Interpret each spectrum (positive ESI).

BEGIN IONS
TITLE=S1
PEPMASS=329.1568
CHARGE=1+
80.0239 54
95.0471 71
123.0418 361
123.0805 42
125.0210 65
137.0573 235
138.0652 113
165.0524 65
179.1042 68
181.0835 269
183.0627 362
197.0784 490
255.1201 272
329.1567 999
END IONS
C14H26NaO7+; most likely C14H26O7 as [M+Na]+. No structure assigned. Estimated probability 0.81. Retention time: 4.6 min.
Peaks:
  329.1567: C14H26NaO7+ (precursor)
  255.1201: C11H20NaO5+ (C3H6O2 lost)
  197.0784: C8H14NaO4+ (C6H12O3 lost)
  183.0627: C7H12NaO4+ (C7H14O3 lost)
  181.0835: C8H14NaO3+ (C6H12O4 lost)
  179.1042: C9H16NaO2+ (C5H10O5 lost)
  165.0524: C7H10NaO3+ (C7H16O4 lost)
  137.0573: C6H10NaO2+ (C8H16O5 lost)
  125.0210: C4H6NaO3+
  123.0418: C5H8NaO2+
  95.0471: C4H8NaO+

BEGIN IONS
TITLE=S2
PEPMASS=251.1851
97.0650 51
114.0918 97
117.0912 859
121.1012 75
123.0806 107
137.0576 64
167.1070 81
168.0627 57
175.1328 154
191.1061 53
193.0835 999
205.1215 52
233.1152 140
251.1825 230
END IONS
The ion is C12H27O5+. A better scan would help confirm this. Retention time: 4.4 min.

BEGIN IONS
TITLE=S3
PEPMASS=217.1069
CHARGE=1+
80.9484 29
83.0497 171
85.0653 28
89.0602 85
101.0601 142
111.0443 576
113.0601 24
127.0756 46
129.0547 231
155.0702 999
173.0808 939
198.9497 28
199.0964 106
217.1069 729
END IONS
Tentatively Lactone G (AA-DEG), O=C1CCCCC(=O)OCCOCCO1 (C10H16O5, [M+H]+). Estimated probability 0.62. Retention time: 4.5 min.
Structure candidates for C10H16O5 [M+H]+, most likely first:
  Lactone G (AA-DEG), O=C1CCCCC(=O)OCCOCCO1 62%
  other 38%
Peaks:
  217.1069: C10H17O5+ (precursor)
  199.0964: C10H15O4+ (H2O lost)
  173.0808: C8H13O4+ (C2H4O lost)
  155.0702: C8H11O3+ (C2H6O2 lost)
  129.0547: C6H9O3+ (C4H8O2 lost)
  127.0756: C7H11O2+ (C3H6O3 lost)
  111.0443: C6H7O2+ (C4H10O3 lost)
  101.0601: C5H9O2+ (C5H8O3 lost)
  89.0602: C4H9O2+ (C6H8O3 lost)
  83.0497: C5H7O+ (C5H10O4 lost)

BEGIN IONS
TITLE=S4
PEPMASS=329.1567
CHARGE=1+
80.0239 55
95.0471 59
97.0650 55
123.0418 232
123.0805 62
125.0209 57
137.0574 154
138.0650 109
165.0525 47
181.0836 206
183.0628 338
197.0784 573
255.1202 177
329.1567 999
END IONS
C14H26NaO7+; most likely C14H26O7 as [M+Na]+. No structure assigned. Estimated probability 0.80. Retention time: 4.5 min.
Peaks:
  329.1567: C14H26NaO7+ (precursor)
  255.1202: C11H20NaO5+ (C3H6O2 lost)
  197.0784: C8H14NaO4+ (C6H12O3 lost)
  183.0628: C7H12NaO4+ (C7H14O3 lost)
  181.0836: C8H14NaO3+ (C6H12O4 lost)
  165.0525: C7H10NaO3+ (C7H16O4 lost)
  137.0574: C6H10NaO2+ (C8H16O5 lost)
  125.0209: C4H6NaO3+
  123.0418: C5H8NaO2+
  97.0650: C6H9O+
  95.0471: C4H8NaO+

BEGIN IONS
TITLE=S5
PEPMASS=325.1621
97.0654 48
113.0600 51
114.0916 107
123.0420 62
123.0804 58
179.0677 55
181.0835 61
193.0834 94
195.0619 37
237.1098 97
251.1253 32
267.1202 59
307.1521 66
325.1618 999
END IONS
C15H26NaO6+; most likely C15H26O6 as [M+Na]+. No structure assigned. Estimated probability 0.74. Retention time: 4.7 min.
Peaks:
  325.1618: C15H26NaO6+ (precursor)
  307.1521: C15H24NaO5+ (H2O lost)
  267.1202: C12H20NaO5+ (C3H6O lost)
  251.1253: C12H20NaO4+ (C3H6O2 lost)
  237.1098: C11H18NaO4+ (C4H8O2 lost)
  193.0834: C9H14NaO3+ (C6H12O3 lost)
  181.0835: C8H14NaO3+ (C7H12O3 lost)
  179.0677: C8H12NaO3+ (C7H14O3 lost)
  123.0420: C5H8NaO2+
  113.0600: C6H9O2+
  97.0654: C6H9O+

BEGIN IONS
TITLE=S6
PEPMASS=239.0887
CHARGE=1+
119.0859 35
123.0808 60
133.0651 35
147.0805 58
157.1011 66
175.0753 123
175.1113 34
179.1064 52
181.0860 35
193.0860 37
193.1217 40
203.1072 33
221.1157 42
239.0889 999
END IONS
The ion is C10H16NaO5+. This ion alone may not settle the call. Estimated probability 0.98. Retention time: 4.5 min.
Peaks:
  239.0889: C10H16NaO5+ (precursor)
  181.0860: C10H13O3+ (H3NaO2 lost)
  147.0805: C10H11O+ (H5NaO4 lost)
  133.0651: C9H9O+ (CH7NaO4 lost)
  119.0859: C9H11+ (CH5NaO5 lost)

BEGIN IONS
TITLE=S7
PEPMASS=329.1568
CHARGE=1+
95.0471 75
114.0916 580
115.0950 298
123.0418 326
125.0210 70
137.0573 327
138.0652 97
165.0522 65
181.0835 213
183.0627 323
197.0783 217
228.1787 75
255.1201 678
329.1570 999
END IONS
Ion formula probably C14H26NaO7+. This ion alone may not settle the call. Estimated probability 0.80. Retention time: 4.7 min.
Peaks:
  329.1570: C14H26NaO7+ (precursor)
  255.1201: C11H20NaO5+ (C3H6O2 lost)
  197.0783: C8H14NaO4+ (C6H12O3 lost)
  183.0627: C7H12NaO4+ (C7H14O3 lost)
  181.0835: C8H14NaO3+ (C6H12O4 lost)
  165.0522: C7H10NaO3+ (C7H16O4 lost)
  137.0573: C6H10NaO2+ (C8H16O5 lost)
  125.0210: C4H6NaO3+
  123.0418: C5H8NaO2+
  95.0471: C4H8NaO+

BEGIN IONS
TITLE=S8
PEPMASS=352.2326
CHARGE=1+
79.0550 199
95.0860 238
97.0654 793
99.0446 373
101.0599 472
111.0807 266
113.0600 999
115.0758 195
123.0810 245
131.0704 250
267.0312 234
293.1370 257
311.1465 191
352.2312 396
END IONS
C16H34NO7+; most likely C16H30O7 as [M+NH4]+. No structure assigned. Estimated probability 0.79. Retention time: 4.6 min.
Peaks:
  352.2312: C16H34NO7+ (precursor)
  131.0704: C6H11O3+
  115.0758: C6H11O2+
  113.0600: C6H9O2+
  111.0807: C7H11O+
  101.0599: C5H9O2+
  99.0446: C5H7O2+
  97.0654: C6H9O+
  95.0860: C7H11+
  79.0550: C6H7+

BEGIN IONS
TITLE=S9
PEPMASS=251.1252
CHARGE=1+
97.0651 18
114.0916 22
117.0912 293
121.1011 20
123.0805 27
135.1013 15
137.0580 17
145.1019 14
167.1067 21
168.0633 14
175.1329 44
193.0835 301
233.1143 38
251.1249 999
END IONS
C12H20NaO4+; most likely C12H20O4 as [M+Na]+. No structure assigned. Estimated probability 0.82. Retention time: 4.5 min.
Peaks:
  251.1249: C12H20NaO4+ (precursor)
  193.0835: C9H14NaO3+ (C3H6O lost)
  175.1329: C9H19O3+ (C3HNaO lost)
  167.1067: C10H15O2+ (C2H5NaO2 lost)
  145.1019: C11H13+ (CH7NaO4 lost)
  137.0580: C6H10NaO2+ (C6H10O2 lost)
  135.1013: C6H15O3+ (C6H5NaO lost)
  117.0912: C6H13O2+ (C6H7NaO2 lost)
  97.0651: C6H9O+ (C6H11NaO3 lost)

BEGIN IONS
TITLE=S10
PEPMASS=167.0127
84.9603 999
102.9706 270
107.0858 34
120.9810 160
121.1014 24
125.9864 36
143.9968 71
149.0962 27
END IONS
Reads as inorganic or metal-containing ion. Estimated probability 0.80. Retention time: 4.4 min.

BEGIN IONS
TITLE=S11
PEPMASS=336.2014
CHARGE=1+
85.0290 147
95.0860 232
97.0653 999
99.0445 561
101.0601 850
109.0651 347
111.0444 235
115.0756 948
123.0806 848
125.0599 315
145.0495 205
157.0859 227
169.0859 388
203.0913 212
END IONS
C15H30NO7+; most likely C15H26O7 as [M+NH4]+. No structure assigned. Estimated probability 0.88. Retention time: 4.8 min.
Peaks:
  203.0913: C9H15O5+ (C6H15NO2 lost)
  169.0859: C9H13O3+ (C6H17NO4 lost)
  157.0859: C8H13O3+ (C7H17NO4 lost)
  145.0495: C6H9O4+ (C9H21NO3 lost)
  125.0599: C7H9O2+
  115.0756: C6H11O2+
  111.0444: C6H7O2+
  109.0651: C7H9O+
  101.0601: C5H9O2+
  99.0445: C5H7O2+
  97.0653: C6H9O+
  95.0860: C7H11+
  85.0290: C4H5O2+

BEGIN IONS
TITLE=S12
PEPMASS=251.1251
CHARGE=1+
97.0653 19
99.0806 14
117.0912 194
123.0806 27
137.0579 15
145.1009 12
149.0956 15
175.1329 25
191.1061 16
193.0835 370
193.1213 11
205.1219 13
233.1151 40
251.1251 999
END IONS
C12H20NaO4+; most likely C12H20O4 as [M+Na]+. No structure assigned. Estimated probability 0.81. Retention time: 4.6 min.
Peaks:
  251.1251: C12H20NaO4+ (precursor)
  233.1151: C12H18NaO3+ (H2O lost)
  193.0835: C9H14NaO3+ (C3H6O lost)
  191.1061: C12H15O2+ (H5NaO2 lost)
  175.1329: C9H19O3+ (C3HNaO lost)
  149.0956: C10H13O+ (C2H7NaO3 lost)
  117.0912: C6H13O2+ (C6H7NaO2 lost)
  97.0653: C6H9O+ (C6H11NaO3 lost)

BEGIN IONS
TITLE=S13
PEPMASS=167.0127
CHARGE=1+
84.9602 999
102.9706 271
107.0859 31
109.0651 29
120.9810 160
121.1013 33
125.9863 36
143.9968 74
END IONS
Reads as inorganic or metal-containing ion. Estimated probability 0.80. Retention time: 4.8 min.

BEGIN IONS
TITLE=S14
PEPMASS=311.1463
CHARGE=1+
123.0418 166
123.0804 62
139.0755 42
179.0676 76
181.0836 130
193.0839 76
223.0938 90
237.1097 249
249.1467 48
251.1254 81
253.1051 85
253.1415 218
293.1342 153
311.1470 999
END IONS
C14H24NaO6+; most likely C14H24O6 as [M+Na]+. No structure assigned. Estimated probability 0.82. Retention time: 4.5 min.
Peaks:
  311.1470: C14H24NaO6+ (precursor)
  253.1415: C12H22NaO4+ (C2H2O2 lost)
  253.1051: C11H18NaO5+ (C3H6O lost)
  251.1254: C12H20NaO4+ (C2H4O2 lost)
  249.1467: C13H22NaO3+ (CH2O3 lost)
  237.1097: C11H18NaO4+ (C3H6O2 lost)
  223.0938: C10H16NaO4+ (C4H8O2 lost)
  193.0839: C9H14NaO3+ (C5H10O3 lost)
  181.0836: C8H14NaO3+ (C6H10O3 lost)
  179.0676: C8H12NaO3+ (C6H12O3 lost)
  139.0755: C8H11O2+ (C6H13NaO4 lost)
  123.0418: C5H8NaO2+ (C9H16O4 lost)

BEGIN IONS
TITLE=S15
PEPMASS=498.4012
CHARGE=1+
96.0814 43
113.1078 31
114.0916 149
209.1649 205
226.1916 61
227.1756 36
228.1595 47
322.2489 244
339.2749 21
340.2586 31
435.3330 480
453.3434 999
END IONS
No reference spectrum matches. No formula scored well. Losses from the precursor: C2H7N to 453.3434. Fragments with one fitting formula: 114.0916 C6H12NO+. Retention time: 4.4 min.

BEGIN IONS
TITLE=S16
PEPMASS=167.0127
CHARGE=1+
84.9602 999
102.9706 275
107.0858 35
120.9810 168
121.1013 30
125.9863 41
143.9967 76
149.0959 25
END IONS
Reads as inorganic or metal-containing ion. Estimated probability 0.80. Retention time: 4.5 min.

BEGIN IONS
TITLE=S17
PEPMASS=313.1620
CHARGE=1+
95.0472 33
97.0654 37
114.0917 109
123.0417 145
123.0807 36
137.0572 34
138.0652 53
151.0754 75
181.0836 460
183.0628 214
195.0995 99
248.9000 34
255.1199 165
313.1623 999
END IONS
C14H26NaO6+; most likely C14H26O6 as [M+Na]+. No structure assigned. Estimated probability 0.81. Retention time: 4.6 min.
Peaks:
  313.1623: C14H26NaO6+ (precursor)
  255.1199: C11H20NaO5+ (C3H6O lost)
  195.0995: C9H16NaO3+ (C5H10O3 lost)
  183.0628: C7H12NaO4+ (C7H14O2 lost)
  181.0836: C8H14NaO3+ (C6H12O3 lost)
  151.0754: C9H11O2+ (C5H15NaO4 lost)
  137.0572: C6H10NaO2+ (C8H16O4 lost)
  123.0417: C5H8NaO2+ (C9H18O4 lost)
  97.0654: C6H9O+
  95.0472: C4H8NaO+

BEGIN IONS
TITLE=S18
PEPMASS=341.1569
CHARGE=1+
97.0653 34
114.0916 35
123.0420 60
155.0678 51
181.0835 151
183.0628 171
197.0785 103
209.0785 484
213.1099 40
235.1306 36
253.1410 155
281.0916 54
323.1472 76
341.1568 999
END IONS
Ion formula probably C15H26NaO7+. Estimated probability 0.60. Retention time: 4.4 min.
Peaks:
  341.1568: C15H26NaO7+ (precursor)
  323.1472: C15H24NaO6+ (H2O lost)
  253.1410: C12H22NaO4+ (C3H4O3 lost)
  235.1306: C12H20NaO3+ (C3H6O4 lost)
  213.1099: C9H18NaO4+ (C6H8O3 lost)
  209.0785: C9H14NaO4+ (C6H12O3 lost)
  197.0785: C8H14NaO4+ (C7H12O3 lost)
  183.0628: C7H12NaO4+ (C8H14O3 lost)
  181.0835: C8H14NaO3+ (C7H12O4 lost)
  155.0678: C6H12NaO3+ (C9H14O4 lost)
  123.0420: C5H8NaO2+
  97.0653: C6H9O+

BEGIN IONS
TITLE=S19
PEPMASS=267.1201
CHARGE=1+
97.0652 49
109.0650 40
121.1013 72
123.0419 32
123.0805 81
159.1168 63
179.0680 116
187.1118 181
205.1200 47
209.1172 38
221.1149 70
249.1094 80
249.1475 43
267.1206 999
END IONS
Ion formula probably C12H20NaO5+. A better scan would help confirm this. Estimated probability 0.82. Retention time: 4.4 min.
Peaks:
  267.1206: C12H20NaO5+ (precursor)
  249.1094: C12H18NaO4+ (H2O lost)
  221.1149: C11H18NaO3+ (CH2O2 lost)
  209.1172: C12H17O3+ (H3NaO2 lost)
  205.1200: C11H18NaO2+ (CH2O3 lost)
  179.0680: C8H12NaO3+ (C4H8O2 lost)
  123.0419: C5H8NaO2+ (C7H12O3 lost)
  109.0650: C7H9O+ (C5H11NaO4 lost)
  97.0652: C6H9O+ (C6H11NaO4 lost)

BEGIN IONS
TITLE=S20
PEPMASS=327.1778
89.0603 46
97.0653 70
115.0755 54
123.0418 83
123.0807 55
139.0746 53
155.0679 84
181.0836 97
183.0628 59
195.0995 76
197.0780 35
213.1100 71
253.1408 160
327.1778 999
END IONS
Ion formula probably C15H28NaO6+. This spectrum alone may not be enough to confirm it. Estimated probability 0.56. Retention time: 4.7 min.
Peaks:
  327.1778: C15H28NaO6+ (precursor)
  253.1408: C12H22NaO4+ (C3H6O2 lost)
  213.1100: C9H18NaO4+ (C6H10O2 lost)
  197.0780: C8H14NaO4+ (C7H14O2 lost)
  195.0995: C9H16NaO3+ (C6H12O3 lost)
  183.0628: C7H12NaO4+ (C8H16O2 lost)
  181.0836: C8H14NaO3+ (C7H14O3 lost)
  155.0679: C6H12NaO3+ (C9H16O3 lost)
  123.0418: C5H8NaO2+
  115.0755: C6H11O2+
  97.0653: C6H9O+
  89.0603: C4H9O2+

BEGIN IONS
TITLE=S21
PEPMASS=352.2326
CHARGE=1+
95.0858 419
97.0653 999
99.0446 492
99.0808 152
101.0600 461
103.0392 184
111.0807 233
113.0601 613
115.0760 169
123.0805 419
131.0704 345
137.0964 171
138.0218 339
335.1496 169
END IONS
C16H34NO7+; most likely C16H30O7 as [M+NH4]+. No structure assigned. A better scan would help confirm this. Estimated probability 0.81. Retention time: 4.7 min.
Peaks:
  131.0704: C6H11O3+
  115.0760: C6H11O2+
  113.0601: C6H9O2+
  111.0807: C7H11O+
  103.0392: C4H7O3+
  101.0600: C5H9O2+
  99.0808: C6H11O+
  99.0446: C5H7O2+
  97.0653: C6H9O+
  95.0858: C7H11+

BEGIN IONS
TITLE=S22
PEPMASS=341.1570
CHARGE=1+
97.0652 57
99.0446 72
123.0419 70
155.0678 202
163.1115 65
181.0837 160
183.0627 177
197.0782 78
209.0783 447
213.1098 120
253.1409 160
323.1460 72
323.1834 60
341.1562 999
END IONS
Ion formula probably C15H26NaO7+. Estimated probability 0.60. Retention time: 4.5 min.
Peaks:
  341.1562: C15H26NaO7+ (precursor)
  253.1409: C12H22NaO4+ (C3H4O3 lost)
  213.1098: C9H18NaO4+ (C6H8O3 lost)
  209.0783: C9H14NaO4+ (C6H12O3 lost)
  197.0782: C8H14NaO4+ (C7H12O3 lost)
  183.0627: C7H12NaO4+ (C8H14O3 lost)
  181.0837: C8H14NaO3+ (C7H12O4 lost)
  163.1115: C11H15O+ (C4H11NaO6 lost)
  155.0678: C6H12NaO3+ (C9H14O4 lost)
  123.0419: C5H8NaO2+
  99.0446: C5H7O2+
  97.0652: C6H9O+

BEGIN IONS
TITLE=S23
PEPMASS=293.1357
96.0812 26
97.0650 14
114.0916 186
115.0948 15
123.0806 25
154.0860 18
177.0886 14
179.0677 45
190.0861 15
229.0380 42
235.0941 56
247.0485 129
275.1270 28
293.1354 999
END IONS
Ion formula probably C14H22NaO5+. This ion alone may not settle the call. Retention time: 4.4 min.

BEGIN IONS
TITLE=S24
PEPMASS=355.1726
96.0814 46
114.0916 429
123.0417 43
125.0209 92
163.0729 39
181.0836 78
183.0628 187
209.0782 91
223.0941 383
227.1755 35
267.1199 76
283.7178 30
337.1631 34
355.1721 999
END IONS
C16H28NaO7+; most likely C16H28O7 as [M+Na]+. No structure assigned. Estimated probability 0.83. Retention time: 4.6 min.
Peaks:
  355.1721: C16H28NaO7+ (precursor)
  337.1631: C16H26NaO6+ (H2O lost)
  267.1199: C12H20NaO5+ (C4H8O2 lost)
  223.0941: C10H16NaO4+ (C6H12O3 lost)
  209.0782: C9H14NaO4+ (C7H14O3 lost)
  183.0628: C7H12NaO4+ (C9H16O3 lost)
  181.0836: C8H14NaO3+ (C8H14O4 lost)
  163.0729: C8H12NaO2+ (C8H16O5 lost)
  125.0209: C4H6NaO3+
  123.0417: C5H8NaO2+

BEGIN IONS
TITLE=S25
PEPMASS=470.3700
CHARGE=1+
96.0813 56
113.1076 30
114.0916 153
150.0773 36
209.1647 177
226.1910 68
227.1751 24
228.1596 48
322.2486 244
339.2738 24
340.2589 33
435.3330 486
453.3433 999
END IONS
Tentatively O=C1CCCCCNC(=O)CCCCCNC(=O)CCCCCNC(=O)CCCCCN1 (C24H44N4O4, [M+NH4]+). Class: Lactams. Estimated probability 0.63. Retention time: 4.4 min.
Structure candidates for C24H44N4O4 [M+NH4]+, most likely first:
  O=C1CCCCCNC(=O)CCCCCNC(=O)CCCCCNC(=O)CCCCCN1 63%
  other 37%
Peaks:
  453.3433: C24H45N4O4+ (NH3 lost)
  435.3330: C24H43N4O3+ (H2O + NH3 lost)
  228.1596: C12H22NO3+
  226.1910: C12H24N3O+
  209.1647: C12H21N2O+
  114.0916: C6H12NO+
  96.0813: C6H10N+

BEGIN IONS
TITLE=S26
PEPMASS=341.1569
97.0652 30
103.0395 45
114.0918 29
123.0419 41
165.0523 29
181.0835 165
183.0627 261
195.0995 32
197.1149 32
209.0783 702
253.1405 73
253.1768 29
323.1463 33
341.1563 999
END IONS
C15H26NaO7+; most likely C15H26O7 as [M+Na]+. No structure assigned. Estimated probability 0.76. Retention time: 4.8 min.
Peaks:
  341.1563: C15H26NaO7+ (precursor)
  323.1463: C15H24NaO6+ (H2O lost)
  209.0783: C9H14NaO4+ (C6H12O3 lost)
  197.1149: C9H18NaO3+ (C6H8O4 lost)
  195.0995: C9H16NaO3+ (C6H10O4 lost)
  183.0627: C7H12NaO4+ (C8H14O3 lost)
  181.0835: C8H14NaO3+ (C7H12O4 lost)
  165.0523: C7H10NaO3+ (C8H16O4 lost)
  123.0419: C5H8NaO2+
  103.0395: C4H7O3+
  97.0652: C6H9O+

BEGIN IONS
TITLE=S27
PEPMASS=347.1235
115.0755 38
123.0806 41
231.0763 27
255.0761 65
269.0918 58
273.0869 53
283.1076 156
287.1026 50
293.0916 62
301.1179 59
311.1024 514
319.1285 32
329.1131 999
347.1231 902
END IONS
C17H19N2O6+; most likely C17H18N2O6 as [M+H]+. No structure assigned. Estimated probability 0.89. Retention time: 4.8 min.
Structure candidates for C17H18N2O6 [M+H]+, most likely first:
  O=Cc1cc(CCC(=O)O)c(Cc2[nH]c(C=O)cc2CCC(=O)O)[nH]1 21%
  other 79%
Peaks:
  347.1231: C17H19N2O6+ (precursor)
  329.1131: C17H17N2O5+ (H2O lost)
  311.1024: C17H15N2O4+ (2 H2O lost)
  287.1026: C15H15N2O4+ (C2H4O2 lost)
  283.1076: C16H15N2O3+ (CH2O2 + H2O lost)
  273.0869: C14H13N2O4+ (C3H6O2 lost)
  269.0918: C15H13N2O3+ (C2H6O3 lost)
  255.0761: C14H11N2O3+ (C3H8O3 lost)

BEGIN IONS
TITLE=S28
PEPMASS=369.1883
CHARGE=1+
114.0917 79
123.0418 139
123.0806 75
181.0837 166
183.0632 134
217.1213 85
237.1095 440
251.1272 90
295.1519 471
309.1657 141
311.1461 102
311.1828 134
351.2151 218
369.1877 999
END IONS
Ion formula probably C17H30NaO7+. Estimated probability 0.59. Retention time: 4.8 min.
Peaks:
  369.1877: C17H30NaO7+ (precursor)
  311.1828: C15H28NaO5+ (C2H2O2 lost)
  295.1519: C14H24NaO5+ (C3H6O2 lost)
  237.1095: C11H18NaO4+ (C6H12O3 lost)
  217.1213: C12H18NaO2+ (C5H12O5 lost)
  183.0632: C7H12NaO4+ (C10H18O3 lost)
  181.0837: C8H14NaO3+ (C9H16O4 lost)
  123.0418: C5H8NaO2+

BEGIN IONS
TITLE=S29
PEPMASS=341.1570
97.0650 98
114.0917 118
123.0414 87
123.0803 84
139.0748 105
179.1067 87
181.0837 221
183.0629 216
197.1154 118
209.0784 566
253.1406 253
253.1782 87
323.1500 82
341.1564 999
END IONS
Ion formula probably C15H26NaO7+. A better scan would help confirm this. Estimated probability 0.75. Retention time: 4.7 min.
Peaks:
  341.1564: C15H26NaO7+ (precursor)
  253.1782: C13H26NaO3+ (C2O4 lost)
  253.1406: C12H22NaO4+ (C3H4O3 lost)
  209.0784: C9H14NaO4+ (C6H12O3 lost)
  197.1154: C9H18NaO3+ (C6H8O4 lost)
  183.0629: C7H12NaO4+ (C8H14O3 lost)
  181.0837: C8H14NaO3+ (C7H12O4 lost)
  179.1067: C11H15O2+ (C4H11NaO5 lost)
  139.0748: C8H11O2+
  123.0414: C5H8NaO2+
  97.0650: C6H9O+

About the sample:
Source given for the study: environmental samples
Acquired on: Q Exactive
Method: positive mode
Dataset: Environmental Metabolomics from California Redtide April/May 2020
